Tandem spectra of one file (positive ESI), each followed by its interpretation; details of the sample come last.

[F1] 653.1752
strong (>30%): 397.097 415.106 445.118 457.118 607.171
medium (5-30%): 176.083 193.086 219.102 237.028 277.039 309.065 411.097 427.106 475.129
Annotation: Mass differences fit CH2O2 to 607.171. Formula candidates: C26H37O17S+ (92% of fragment height). If right, neutral C26H36O17S, [M+H]+. Under C26H37O17S+: peaks explained: 607.171 C25H35O15S+, 457.118 C20H25O10S+, 445.118 C19H25O10S+, 427.106 C19H23O9S+, 415.106 C18H23O9S+, 411.097 C15H23O11S+, 397.097 C18H21O8S+, 309.065 C11H17O8S+, 277.039 C10H13O7S+, 219.102 C13H15O3+, 193.086 C11H13O3+. Retention 4.4 min.

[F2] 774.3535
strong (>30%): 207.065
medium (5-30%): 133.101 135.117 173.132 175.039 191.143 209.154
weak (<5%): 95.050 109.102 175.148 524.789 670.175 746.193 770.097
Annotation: By mass alone: 135.117 C10H15+, 133.101 C10H13+. Retention 4.6 min.

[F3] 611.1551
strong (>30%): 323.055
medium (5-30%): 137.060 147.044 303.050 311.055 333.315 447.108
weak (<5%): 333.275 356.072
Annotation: Likely formula C34H26O11 ([M+H]+, ion C34H27O11+). Confidence 0.88. Retention 6.5 min.
Assigned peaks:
447.108 C25H19O8+
323.055 C18H11O6+
311.055 C17H11O6+
303.050 C15H11O7+
147.044 C9H7O2+
137.060 C8H9O2+
Candidates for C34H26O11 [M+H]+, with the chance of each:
0.12 COc1cc(C2c3c(oc4cc(O)cc(O)c4c3=O)-c3cc(O)c(O)cc3C2COC(=O)C=Cc2ccc(O)cc2)ccc1O (in silico)
0.06 COc1cc(C2c3cc(O)c(O)cc3-c3oc4cc(O)cc(O)c4c(=O)c3C2COC(=O)C=Cc2ccc(O)cc2)ccc1O (in silico)
0.82 other

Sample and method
Sample origin: Schoenoplectus pungens
Mass spectrometer: Orbitrap Fusion
Setting: botanical garden, adult live plants
Material: stem
Study: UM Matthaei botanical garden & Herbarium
